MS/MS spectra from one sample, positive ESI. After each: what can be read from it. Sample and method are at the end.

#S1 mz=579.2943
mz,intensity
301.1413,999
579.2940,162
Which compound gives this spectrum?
Best ion formula, uncertain: C32H44NaO8+. (p = 0.72). Eluted at 7.5 min.

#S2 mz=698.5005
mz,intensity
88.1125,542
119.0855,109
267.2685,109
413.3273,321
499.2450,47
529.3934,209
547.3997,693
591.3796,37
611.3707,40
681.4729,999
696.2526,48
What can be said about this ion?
Best ion formula, uncertain: C42H68NO7+. (p = 0.64). Eluted at 5.9 min.
Peak formulas, by exact mass: 681.4729: C42H65O7+; 547.3997: C33H55O6+; 413.3273: C24H45O5+; 267.2685: C18H35O+; 119.0855: C9H11+

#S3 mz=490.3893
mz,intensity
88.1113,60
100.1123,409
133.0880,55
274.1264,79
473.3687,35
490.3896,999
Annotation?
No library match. Candidate ion formulas, none certain: C30H52NO4+ (score 0.57, explains 71%). The first would be C30H51NO4 as [M+H]+. If C30H52NO4+: peaks explained: 100.1123 C6H14N+, 88.1113 C5H14N+. Eluted at 6.8 min.

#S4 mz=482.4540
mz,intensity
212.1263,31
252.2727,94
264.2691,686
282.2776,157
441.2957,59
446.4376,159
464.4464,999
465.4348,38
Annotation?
Tentatively the lipid Cer 30:1;O2 (C30H59NO3, [M+H]+). (p = 0.64). Eluted at 5.5 min.
Peak formulas, by exact mass: 464.4464: C30H58NO2+; 446.4376: C30H56NO+; 282.2776: C18H36NO+; 264.2691: C18H34N+

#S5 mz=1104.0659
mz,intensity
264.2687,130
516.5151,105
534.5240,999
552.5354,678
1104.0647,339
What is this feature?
Best ion formula, uncertain: C70H139N2O6+. Some main peaks are unassigned, so the spectrum may be mixed. Eluted at 7.1 min.

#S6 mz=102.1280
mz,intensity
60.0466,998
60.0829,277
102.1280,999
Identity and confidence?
Best ion formula, uncertain: C6H16N+. Eluted at 6.7 min.

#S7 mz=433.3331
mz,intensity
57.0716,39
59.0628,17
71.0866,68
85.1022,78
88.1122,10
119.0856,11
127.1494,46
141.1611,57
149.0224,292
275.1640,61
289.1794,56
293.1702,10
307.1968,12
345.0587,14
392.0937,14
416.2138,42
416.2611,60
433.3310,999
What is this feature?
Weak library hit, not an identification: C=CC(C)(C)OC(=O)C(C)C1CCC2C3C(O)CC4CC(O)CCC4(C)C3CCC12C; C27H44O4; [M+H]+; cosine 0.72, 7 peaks. Candidate ion formulas, none certain: C27H45O4+ (score 0.23, explains 38%). Low-mass fragments fit 85.1022 C6H13+. Eluted at 5.2 min.

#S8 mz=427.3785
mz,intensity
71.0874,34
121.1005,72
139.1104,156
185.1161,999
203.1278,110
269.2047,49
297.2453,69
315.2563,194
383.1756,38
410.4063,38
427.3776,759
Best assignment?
C26H51O4+; most likely C26H50O4 as [M+H]+. No structure assigned. Class: Fatty Acyls. This scan alone may not settle the call. (p = 0.93). Eluted at 5.6 min.
Possible structures for C26H50O4 [M+H]+ (probability): Dioctyl sebacate, CCCCCCCCOC(=O)CCCCCCCCC(=O)OCCCCCCCC (30%); bis(6-methylheptyl) decanedioate, CC(C)CCCCCOC(=O)CCCCCCCCC(=O)OCCCCCC(C)C (7%); bis (2ethylhexyl) sebacate, CCCCC(CC)COC(=O)CCCCCCCCC(=O)OCC(CC)CCCC (6%); not listed (57%)
Peak formulas, by exact mass: 427.3776: C26H51O4+ precursor; 203.1278: C10H19O4+; 185.1161: C10H17O3+; 121.1005: C9H13+

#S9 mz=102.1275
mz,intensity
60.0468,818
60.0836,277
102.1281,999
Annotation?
Best ion formula, uncertain: C6H16N+. Eluted at 7.5 min.

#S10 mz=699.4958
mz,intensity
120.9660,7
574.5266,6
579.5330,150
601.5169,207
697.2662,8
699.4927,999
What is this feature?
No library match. Candidate ion formulas, none certain: C39H72O8P+ (score 0.83, explains 85%). The first would be C39H71O8P as [M+H]+. If C39H72O8P+: peaks explained: 601.5169 C39H69O4+, 579.5330 C37H71O4+. Losses from the precursor: H3PO4 to 601.5169. Eluted at 7.1 min.

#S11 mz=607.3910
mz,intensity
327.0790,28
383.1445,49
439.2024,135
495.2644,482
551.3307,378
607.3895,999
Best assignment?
C38H56O4P+; most likely C38H55O4P as [M+H]+. No structure assigned. Class: Organic phosphoric acids and derivatives. (p = 0.87). Eluted at 7.6 min.
Possible structures for C38H55O4P [M+H]+ (probability): CC(C)(C)c1ccc(OP(=O)(Oc2ccc(C(C)(C)C)cc2C(C)(C)C)Oc2ccc(C(C)(C)C)cc2C(C)(C)C)cc1 (in silico) (16%); (2-tert-butylphenyl) bis(2,4-ditert-butylphenyl) phosphate, CC(C)(C)c1ccc(OP(=O)(Oc2ccccc2C(C)(C)C)Oc2ccc(C(C)(C)C)cc2C(C)(C)C)c(C(C)(C)C)c1 (4%); not listed (80%)
Peak formulas, by exact mass: 607.3895: C38H56O4P+ precursor; 551.3307: C34H48O4P+; 495.2644: C30H40O4P+; 439.2024: C26H32O4P+

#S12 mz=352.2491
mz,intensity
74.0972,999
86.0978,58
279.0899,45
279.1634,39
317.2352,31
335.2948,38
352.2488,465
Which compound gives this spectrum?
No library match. Candidate ion formulas, none certain: C20H34NO4+ (score 0.55, explains 48%). Low-mass fragments fit 74.0972 C4H12N+. Eluted at 7.0 min.

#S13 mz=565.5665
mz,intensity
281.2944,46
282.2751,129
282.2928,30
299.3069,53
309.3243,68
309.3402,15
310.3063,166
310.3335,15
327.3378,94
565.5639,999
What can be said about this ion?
Ion formula C36H73N2O2+; adduct and structure open. Eluted at 7.8 min.

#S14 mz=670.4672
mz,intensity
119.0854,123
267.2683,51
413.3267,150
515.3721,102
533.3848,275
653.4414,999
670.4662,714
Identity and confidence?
C40H64NO7+; most likely C40H60O7 as [M+NH4]+. No structure assigned. (p = 0.79). Eluted at 5.4 min.
Possible structures for C40H60O7 [M+NH4]+ (probability): CCCCCCCCCCCCCCCCCC(=O)OCC(O)C1OC(c2ccc(C)cc2)OC2COC(c3ccc(C)cc3)OC21 (30%); CCCCCCCCCCCCCCCCCC(=O)OCC(O)C1OC(c2ccc(C)c(C)c2)OC2COC(c3ccccc3)OC21 (in silico) (3%); CCCCCCCCCCCCCCCC(=O)OCC(O)C1OC(c2ccc(CC)cc2)OC2COC(c3ccc(CC)cc3)OC21 (in silico) (3%); not listed (64%)
Peak formulas, by exact mass: 670.4662: C40H64NO7+ precursor; 653.4414: C40H61O7+; 533.3848: C32H53O6+; 515.3721: C32H51O5+; 413.3267: C24H45O5+; 267.2683: C18H35O+; 119.0854: C9H11+

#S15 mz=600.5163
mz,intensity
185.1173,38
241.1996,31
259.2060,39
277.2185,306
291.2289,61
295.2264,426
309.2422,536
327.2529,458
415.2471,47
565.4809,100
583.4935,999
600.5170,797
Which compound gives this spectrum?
C35H70NO6+; most likely C35H66O6 as [M+NH4]+. No structure assigned. (p = 0.70). Eluted at 6.1 min.
Peak formulas, by exact mass: 600.5170: C35H70NO6+ precursor; 583.4935: C35H67O6+; 565.4809: C35H65O5+; 327.2529: C19H35O4+; 309.2422: C19H33O3+; 295.2264: C18H31O3+

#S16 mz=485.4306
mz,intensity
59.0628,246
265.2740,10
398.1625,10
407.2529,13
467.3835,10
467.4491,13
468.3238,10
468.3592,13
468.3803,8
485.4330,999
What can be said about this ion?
Best ion formula, uncertain: C28H57N2O4+. Another ion of the same compound would help confirm this. Eluted at 5.5 min.

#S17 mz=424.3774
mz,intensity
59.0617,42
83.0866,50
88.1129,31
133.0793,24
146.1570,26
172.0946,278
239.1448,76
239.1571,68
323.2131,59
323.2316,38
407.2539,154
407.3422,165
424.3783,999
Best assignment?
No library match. Formula: undetermined. Low-mass fragments fit 88.1129 C5H14N+, 83.0866 C6H11+. Eluted at 5.7 min.

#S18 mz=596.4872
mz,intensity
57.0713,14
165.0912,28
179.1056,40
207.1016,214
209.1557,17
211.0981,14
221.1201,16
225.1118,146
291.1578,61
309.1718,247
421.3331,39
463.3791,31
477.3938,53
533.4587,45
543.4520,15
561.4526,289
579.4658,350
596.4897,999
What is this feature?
Best ion formula, uncertain: C35H66NO6+. (p = 0.66). Eluted at 6.4 min.
Peak formulas, by exact mass: 596.4897: C35H66NO6+ precursor; 561.4526: C35H61O5+; 533.4587: C34H61O4+; 477.3938: C30H53O4+; 463.3791: C29H51O4+; 421.3331: C26H45O4+; 291.1578: C17H23O4+; 225.1118: C12H17O4+; 207.1016: C12H15O3+; 179.1056: C11H15O2+; 165.0912: C10H13O2+

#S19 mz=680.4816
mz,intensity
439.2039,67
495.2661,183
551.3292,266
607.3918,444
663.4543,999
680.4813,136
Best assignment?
Tentatively Tris(2,4-di-tert-butylphenyl)phosphate, CC(C)(C)c1ccc(OP(=O)(Oc2ccc(C(C)(C)C)cc2C(C)(C)C)Oc2ccc(C(C)(C)C)cc2C(C)(C)C)c(C(C)(C)C)c1 (C42H63O4P, [M+NH4]+). Class: Organic phosphoric acids and derivatives. (p = 0.61). Eluted at 7.5 min.
Possible structures for C42H63O4P [M+NH4]+ (probability): Tris(2,4-di-tert-butylphenyl)phosphate, CC(C)(C)c1ccc(OP(=O)(Oc2ccc(C(C)(C)C)cc2C(C)(C)C)Oc2ccc(C(C)(C)C)cc2C(C)(C)C)c(C(C)(C)C)c1 (61%); tris(3,5-ditert-butylphenyl) phosphate, CC(C)(C)c1cc(OP(=O)(Oc2cc(C(C)(C)C)cc(C(C)(C)C)c2)Oc2cc(C(C)(C)C)cc(C(C)(C)C)c2)cc(C(C)(C)C)c1 (4%); not listed (35%)
Peak formulas, by exact mass: 680.4813: C42H67NO4P+ precursor; 663.4543: C42H64O4P+; 607.3918: C38H56O4P+; 551.3292: C34H48O4P+; 495.2661: C30H40O4P+; 439.2039: C26H32O4P+

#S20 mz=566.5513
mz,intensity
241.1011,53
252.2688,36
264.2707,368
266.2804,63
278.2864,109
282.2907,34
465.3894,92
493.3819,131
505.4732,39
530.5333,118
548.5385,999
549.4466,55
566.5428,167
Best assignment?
C36H72NO3+; most likely C36H71NO3 as [M+H]+. No structure assigned. Class: Sphingolipids. This scan alone may not settle the call. (p = 0.93). Eluted at 7.4 min.
Peak formulas, by exact mass: 548.5385: C36H70NO2+

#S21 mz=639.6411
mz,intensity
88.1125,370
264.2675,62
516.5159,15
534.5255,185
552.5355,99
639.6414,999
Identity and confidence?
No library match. Candidate ion formulas, none certain: C40H83N2O3+ (score 0.46, explains 71%). Low-mass fragments fit 88.1125 C5H14N+. Eluted at 7.1 min.

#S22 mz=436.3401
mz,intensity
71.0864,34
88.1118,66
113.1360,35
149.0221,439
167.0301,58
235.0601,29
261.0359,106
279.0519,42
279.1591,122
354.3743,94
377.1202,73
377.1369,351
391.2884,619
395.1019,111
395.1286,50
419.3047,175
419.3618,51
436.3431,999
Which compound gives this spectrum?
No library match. Formula: undetermined. Low-mass fragments fit 88.1118 C5H14N+, 71.0864 C5H11+. Eluted at 7.5 min.

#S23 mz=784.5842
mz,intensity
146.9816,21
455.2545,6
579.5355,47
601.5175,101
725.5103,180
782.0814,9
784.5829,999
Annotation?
Best ion formula, uncertain: C42H84NNaO8P+. Class: Glycerophospholipids. (p = 0.63). Eluted at 7.2 min.
Peak formulas, by exact mass: 784.5829: C42H84NNaO8P+ precursor; 725.5103: C39H75NaO8P+; 146.9816: C2H5NaO4P+

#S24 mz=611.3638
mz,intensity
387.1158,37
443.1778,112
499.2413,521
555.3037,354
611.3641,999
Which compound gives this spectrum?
Best ion formula, uncertain: C40H52O3P+. Class: Benzene and substituted derivatives. (p = 0.66). Eluted at 6.0 min.
Possible structures for C40H51O3P [M+H]+ (probability): CC(C)(C)c1ccc(OP(Oc2ccc(-c3ccccc3)cc2)Oc2ccc(C(C)(C)C)cc2C(C)(C)C)c(C(C)(C)C)c1 (in silico) (10%); not listed (90%)
Peak formulas, by exact mass: 611.3641: C40H52O3P+ precursor; 555.3037: C36H44O3P+; 499.2413: C32H36O3P+; 443.1778: C28H28O3P+; 387.1158: C24H20O3P+

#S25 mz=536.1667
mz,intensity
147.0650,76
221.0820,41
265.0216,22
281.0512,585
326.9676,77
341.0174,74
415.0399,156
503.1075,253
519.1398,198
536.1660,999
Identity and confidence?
Reads as siloxane background ion. (p = 0.95). Eluted at 6.9 min.

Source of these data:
Organism or sample type: Homo sapiens
Run details: method: reversed-phase LC-MS positive mode QTOF; material: lipid standards; run type: standard
Project: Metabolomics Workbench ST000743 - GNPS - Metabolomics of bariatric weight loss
